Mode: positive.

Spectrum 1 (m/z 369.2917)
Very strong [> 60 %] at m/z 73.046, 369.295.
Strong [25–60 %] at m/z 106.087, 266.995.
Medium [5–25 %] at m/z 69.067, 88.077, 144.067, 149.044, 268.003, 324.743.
Likely siloxane background ion. This scan alone may not settle the call. Retention time: 174 s.

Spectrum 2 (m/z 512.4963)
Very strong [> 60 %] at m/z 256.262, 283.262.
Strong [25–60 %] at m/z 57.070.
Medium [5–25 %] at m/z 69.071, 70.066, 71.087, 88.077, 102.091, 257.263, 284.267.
By mass alone: 88.077 C4H10NO+, 71.087 C5H11+, 70.066 C4H8N+, 69.071 C5H9+, 57.070 C4H9+. Formula: undetermined. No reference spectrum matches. Retention time: 197 s.

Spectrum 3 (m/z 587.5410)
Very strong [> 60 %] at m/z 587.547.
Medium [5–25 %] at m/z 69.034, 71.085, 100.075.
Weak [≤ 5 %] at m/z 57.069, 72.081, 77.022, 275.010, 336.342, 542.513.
Likely formula C36H72N2O2 ([M+Na]+, ion C36H72N2NaO2+). This ion alone may not settle the call. Retention time: 197 s.
Annotated peaks: 57.069: C4H9+; 69.034: C4H5O+; 71.085: C5H11+; 72.081: C4H10N+; 100.075: C5H10NO+; 587.547: C36H72N2NaO2+ precursor

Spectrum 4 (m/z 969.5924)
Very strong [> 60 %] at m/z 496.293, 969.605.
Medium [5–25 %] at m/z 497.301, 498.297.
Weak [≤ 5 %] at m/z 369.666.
Ion formula probably C56H88N2NaO6P2+. This ion alone may not settle the call. Retention time: 178 s.

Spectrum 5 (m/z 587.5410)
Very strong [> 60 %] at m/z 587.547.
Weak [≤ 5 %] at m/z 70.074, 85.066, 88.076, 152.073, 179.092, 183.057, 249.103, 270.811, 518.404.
Ion formula probably C36H72N2NaO2+. This ion alone may not settle the call. Retention time: 183 s.

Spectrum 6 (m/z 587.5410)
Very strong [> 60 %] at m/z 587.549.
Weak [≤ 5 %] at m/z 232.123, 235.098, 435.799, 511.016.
Ion formula probably C36H72N2NaO2+. This ion alone may not settle the call. Retention time: 181 s.

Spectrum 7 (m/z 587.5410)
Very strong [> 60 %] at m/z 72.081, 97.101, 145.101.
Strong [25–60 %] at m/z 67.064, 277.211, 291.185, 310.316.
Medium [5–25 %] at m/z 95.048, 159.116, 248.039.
Likely formula C36H72N2O2 ([M+Na]+, ion C36H72N2NaO2+). This ion alone may not settle the call. Retention time: 195 s.
Annotated peaks: 72.081: C4H10N+; 95.048: C6H7O+; 97.101: C7H13+; 145.101: C11H13+; 159.116: C12H15+; 277.211: C16H30NaO2+

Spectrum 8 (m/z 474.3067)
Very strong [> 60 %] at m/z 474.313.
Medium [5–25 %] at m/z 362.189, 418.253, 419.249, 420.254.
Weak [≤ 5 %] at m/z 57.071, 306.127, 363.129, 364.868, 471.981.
Ion formula probably C28H45NO3P+. Retention time: 178 s.
Annotated peaks: 57.071: C4H9+; 306.127: C16H21NO3P+; 362.189: C20H29NO3P+; 418.253: C24H37NO3P+ (loss of C4H8); 474.313: C28H45NO3P+ precursor
Structure candidates for C28H44NO3P [M+H]+, most likely first: CC(C)(C)c1ccc(OP(N)(=O)Oc2ccc(C(C)(C)C)cc2C(C)(C)C)c(C(C)(C)C)c1 (in silico) (0.13); not listed (0.87)

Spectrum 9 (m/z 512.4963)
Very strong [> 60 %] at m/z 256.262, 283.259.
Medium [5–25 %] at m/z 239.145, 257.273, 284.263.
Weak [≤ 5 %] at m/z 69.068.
Ion formula probably C32H66NO3+. This scan alone may not settle the call. Retention time: 196 s.
Annotated peaks: 69.068: C5H9+; 256.262: C16H34NO+; 283.259: C18H35O2+

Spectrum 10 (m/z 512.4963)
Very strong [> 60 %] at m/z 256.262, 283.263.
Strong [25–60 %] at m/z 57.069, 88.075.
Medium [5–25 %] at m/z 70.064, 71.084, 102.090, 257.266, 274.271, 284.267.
Ion formula probably C32H66NO3+. This scan alone may not settle the call. Retention time: 190 s.
Annotated peaks: 57.069: C4H9+; 70.064: C4H8N+; 71.084: C5H11+; 88.075: C4H10NO+; 102.090: C5H12NO+; 256.262: C16H34NO+; 274.271: C16H36NO2+; 283.263: C18H35O2+

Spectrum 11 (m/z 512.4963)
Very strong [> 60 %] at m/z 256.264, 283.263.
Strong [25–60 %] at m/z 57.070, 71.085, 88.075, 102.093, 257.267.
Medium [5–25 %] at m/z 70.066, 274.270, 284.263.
Ion formula probably C32H66NO3+. This scan alone may not settle the call. Retention time: 195 s.
Annotated peaks: 57.070: C4H9+; 70.066: C4H8N+; 71.085: C5H11+; 88.075: C4H10NO+; 256.264: C16H34NO+; 274.270: C16H36NO2+; 283.263: C18H35O2+

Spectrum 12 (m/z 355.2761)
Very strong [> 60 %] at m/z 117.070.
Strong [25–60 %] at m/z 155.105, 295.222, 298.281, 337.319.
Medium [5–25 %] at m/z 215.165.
Likely siloxane background ion. This scan alone may not settle the call. Retention time: 167 s.

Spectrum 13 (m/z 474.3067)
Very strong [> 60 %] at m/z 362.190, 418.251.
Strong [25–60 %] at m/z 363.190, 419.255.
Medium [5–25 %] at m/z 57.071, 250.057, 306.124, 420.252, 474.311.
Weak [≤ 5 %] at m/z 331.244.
Ion formula probably C28H45NO3P+. Retention time: 180 s.
Annotated peaks: 306.124: C16H21NO3P+; 362.190: C20H29NO3P+; 418.251: C24H37NO3P+ (loss of C4H8); 474.311: C28H45NO3P+ precursor
Structure candidates for C28H44NO3P [M+H]+, most likely first: CC(C)(C)c1ccc(OP(N)(=O)Oc2ccc(C(C)(C)C)cc2C(C)(C)C)c(C(C)(C)C)c1 (in silico) (0.13); not listed (0.87)

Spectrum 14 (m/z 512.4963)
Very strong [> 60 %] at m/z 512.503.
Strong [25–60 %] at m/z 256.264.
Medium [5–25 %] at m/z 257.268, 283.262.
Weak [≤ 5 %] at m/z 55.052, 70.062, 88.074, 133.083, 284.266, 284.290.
Ion formula probably C32H66NO3+. This scan alone may not settle the call. Retention time: 191 s.
Annotated peaks: 88.074: C4H10NO+; 256.264: C16H34NO+; 283.262: C18H35O2+; 512.503: C32H66NO3+ precursor

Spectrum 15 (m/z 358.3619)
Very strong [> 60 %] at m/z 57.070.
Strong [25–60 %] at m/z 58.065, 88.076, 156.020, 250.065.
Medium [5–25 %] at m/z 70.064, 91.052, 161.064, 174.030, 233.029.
By mass alone: 88.076 C4H10NO+, 70.064 C4H8N+, 58.065 C3H8N+, 57.070 C4H9+. Formula: undetermined. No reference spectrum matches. Retention time: 176 s.

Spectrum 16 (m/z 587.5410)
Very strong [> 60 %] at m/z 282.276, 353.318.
Tentatively N-[2-(hexadecanoylamino)ethyl]octadecanamide, CCCCCCCCCCCCCCCCCC(=O)NCCNC(=O)CCCCCCCCCCCCCCC or a related isomer (C36H72N2O2, [M+Na]+). This ion alone may not settle the call. Retention time: 195 s.
Annotated peaks: 282.276: C18H36NO+; 353.318: C21H41N2O2+

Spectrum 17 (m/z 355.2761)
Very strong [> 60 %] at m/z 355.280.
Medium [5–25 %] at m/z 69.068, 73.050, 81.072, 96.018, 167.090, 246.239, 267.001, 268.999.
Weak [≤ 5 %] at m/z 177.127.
Likely siloxane background ion. This scan alone may not settle the call. Retention time: 167 s.

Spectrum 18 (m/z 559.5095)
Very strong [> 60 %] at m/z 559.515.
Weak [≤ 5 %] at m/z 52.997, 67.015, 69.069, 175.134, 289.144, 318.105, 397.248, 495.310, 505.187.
Ion formula probably C34H68N2NaO2+. This ion alone may not settle the call. Retention time: 167 s.

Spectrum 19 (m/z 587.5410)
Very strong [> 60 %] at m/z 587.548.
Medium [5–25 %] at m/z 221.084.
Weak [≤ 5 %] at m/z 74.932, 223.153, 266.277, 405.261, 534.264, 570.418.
Ion formula C36H72N2NaO2+; adduct and structure open. This ion alone may not settle the call. Retention time: 188 s.

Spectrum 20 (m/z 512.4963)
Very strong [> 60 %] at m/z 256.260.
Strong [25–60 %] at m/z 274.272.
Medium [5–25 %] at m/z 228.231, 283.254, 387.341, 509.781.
Ion formula probably C32H66NO3+. This scan alone may not settle the call. Retention time: 196 s.

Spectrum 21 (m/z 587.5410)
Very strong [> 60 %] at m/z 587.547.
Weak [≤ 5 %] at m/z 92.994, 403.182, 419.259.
Ion formula C36H72N2NaO2+; adduct and structure open. This ion alone may not settle the call. Retention time: 199 s.

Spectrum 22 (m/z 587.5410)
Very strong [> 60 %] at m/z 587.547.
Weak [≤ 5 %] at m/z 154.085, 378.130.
Tentatively N-[2-(hexadecanoylamino)ethyl]octadecanamide, CCCCCCCCCCCCCCCCCC(=O)NCCNC(=O)CCCCCCCCCCCCCCC or a related isomer (C36H72N2O2, [M+Na]+). This ion alone may not settle the call. Retention time: 193 s.
Annotated peaks: 154.085: C8H12NO2+; 587.547: C36H72N2NaO2+ precursor

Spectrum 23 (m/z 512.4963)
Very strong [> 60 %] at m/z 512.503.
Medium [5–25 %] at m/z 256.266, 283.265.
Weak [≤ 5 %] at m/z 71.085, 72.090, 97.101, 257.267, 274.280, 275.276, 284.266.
Ion formula probably C32H66NO3+. This scan alone may not settle the call. Retention time: 195 s.

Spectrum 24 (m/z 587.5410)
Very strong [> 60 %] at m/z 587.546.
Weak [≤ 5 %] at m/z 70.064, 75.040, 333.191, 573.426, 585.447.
Ion formula C36H72N2NaO2+; adduct and structure open. This ion alone may not settle the call. Retention time: 193 s.

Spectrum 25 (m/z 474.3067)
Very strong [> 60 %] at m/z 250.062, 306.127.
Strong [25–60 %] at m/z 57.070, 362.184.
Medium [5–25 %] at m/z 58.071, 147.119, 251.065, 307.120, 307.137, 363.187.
Likely formula C28H44NO3P ([M+H]+, ion C28H45NO3P+). Class: Benzene and substituted derivatives. Retention time: 180 s.
Annotated peaks: 57.070: C4H9+; 306.127: C16H21NO3P+; 362.184: C20H29NO3P+
Structure candidates for C28H44NO3P [M+H]+, most likely first: CC(C)(C)c1ccc(OP(N)(=O)Oc2ccc(C(C)(C)C)cc2C(C)(C)C)c(C(C)(C)C)c1 (in silico) (0.18); not listed (0.82)

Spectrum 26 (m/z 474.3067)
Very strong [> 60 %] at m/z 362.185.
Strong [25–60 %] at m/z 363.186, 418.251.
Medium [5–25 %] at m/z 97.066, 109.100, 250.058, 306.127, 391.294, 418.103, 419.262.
Likely formula C28H44NO3P ([M+H]+, ion C28H45NO3P+). This scan alone may not settle the call. Retention time: 181 s.
Annotated peaks: 109.100: C8H13+; 306.127: C16H21NO3P+; 362.185: C20H29NO3P+; 418.251: C24H37NO3P+ (loss of C4H8)
Structure candidates for C28H44NO3P [M+H]+, most likely first: CC(C)(C)c1ccc(OP(N)(=O)Oc2ccc(C(C)(C)C)cc2C(C)(C)C)c(C(C)(C)C)c1 (in silico) (0.13); not listed (0.87)

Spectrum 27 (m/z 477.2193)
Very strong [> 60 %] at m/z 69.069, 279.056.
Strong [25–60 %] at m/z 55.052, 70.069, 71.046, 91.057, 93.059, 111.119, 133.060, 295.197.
Ion formula C27H34NaO6+; adduct and structure open. This scan alone may not settle the call. Much of the strong signal is not assigned to this ion. Retention time: 169 s.

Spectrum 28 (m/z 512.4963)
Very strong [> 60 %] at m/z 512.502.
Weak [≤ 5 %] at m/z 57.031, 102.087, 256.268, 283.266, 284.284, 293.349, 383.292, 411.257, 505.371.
Ion formula probably C32H66NO3+. This scan alone may not settle the call. Retention time: 191 s.

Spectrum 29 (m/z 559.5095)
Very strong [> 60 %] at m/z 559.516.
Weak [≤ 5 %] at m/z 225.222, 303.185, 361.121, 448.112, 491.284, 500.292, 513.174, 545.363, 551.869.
Ion formula probably C34H68N2NaO2+. This ion alone may not settle the call. Retention time: 167 s.

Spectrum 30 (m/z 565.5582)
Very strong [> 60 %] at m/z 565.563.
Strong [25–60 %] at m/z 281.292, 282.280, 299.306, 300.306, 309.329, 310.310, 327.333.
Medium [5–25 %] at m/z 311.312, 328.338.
Tentatively N-[2-(hexadecanoylamino)ethyl]octadecanamide, CCCCCCCCCCCCCCCCCC(=O)NCCNC(=O)CCCCCCCCCCCCCCC or a related isomer (C36H72N2O2, [M+H]+). This scan alone may not settle the call. Retention time: 192 s.
Annotated peaks: 281.292: C18H37N2+; 282.280: C18H36NO+; 299.306: C18H39N2O+; 309.329: C20H41N2+; 310.310: C20H40NO+; 327.333: C20H43N2O+; 565.563: C36H73N2O2+ precursor
Structure candidates for C36H72N2O2 [M+H]+, most likely first: N-[2-(hexadecanoylamino)ethyl]octadecanamide, CCCCCCCCCCCCCCCCCC(=O)NCCNC(=O)CCCCCCCCCCCCCCC (0.64); not listed (0.36)

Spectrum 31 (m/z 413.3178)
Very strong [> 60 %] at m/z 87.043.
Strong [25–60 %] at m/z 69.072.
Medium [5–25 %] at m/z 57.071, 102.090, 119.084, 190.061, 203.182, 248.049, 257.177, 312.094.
By mass alone: 87.043 C4H7O2+, 57.071 C4H9+. Formula: undetermined. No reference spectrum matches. Retention time: 173 s.

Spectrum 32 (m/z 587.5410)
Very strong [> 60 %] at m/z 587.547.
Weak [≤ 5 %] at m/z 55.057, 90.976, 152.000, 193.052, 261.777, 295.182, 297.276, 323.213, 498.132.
Ion formula probably C36H72N2NaO2+. This ion alone may not settle the call. Retention time: 182 s.

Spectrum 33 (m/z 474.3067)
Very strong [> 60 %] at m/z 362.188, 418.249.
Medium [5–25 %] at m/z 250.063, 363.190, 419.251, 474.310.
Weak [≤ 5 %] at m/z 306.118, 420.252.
Ion formula probably C28H45NO3P+. Retention time: 178 s.
Annotated peaks: 362.188: C20H29NO3P+; 418.249: C24H37NO3P+ (loss of C4H8); 474.310: C28H45NO3P+ precursor
Structure candidates for C28H44NO3P [M+H]+, most likely first: CC(C)(C)c1ccc(OP(N)(=O)Oc2ccc(C(C)(C)C)cc2C(C)(C)C)c(C(C)(C)C)c1 (in silico) (0.13); not listed (0.87)

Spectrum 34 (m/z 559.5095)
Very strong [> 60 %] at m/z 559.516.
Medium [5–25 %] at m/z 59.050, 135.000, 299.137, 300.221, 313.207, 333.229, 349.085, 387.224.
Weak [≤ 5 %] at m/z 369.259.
Ion formula probably C34H68N2NaO2+. This ion alone may not settle the call. Retention time: 167 s.

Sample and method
Sample origin: Antarctic bacteria
Instrument: Agilent QTOF
Preparation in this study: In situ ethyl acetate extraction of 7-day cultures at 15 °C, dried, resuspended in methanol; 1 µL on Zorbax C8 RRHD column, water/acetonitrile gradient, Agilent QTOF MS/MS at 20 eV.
Treatment: sodium nitroprusside (SNP)
Medium: SCA
Title: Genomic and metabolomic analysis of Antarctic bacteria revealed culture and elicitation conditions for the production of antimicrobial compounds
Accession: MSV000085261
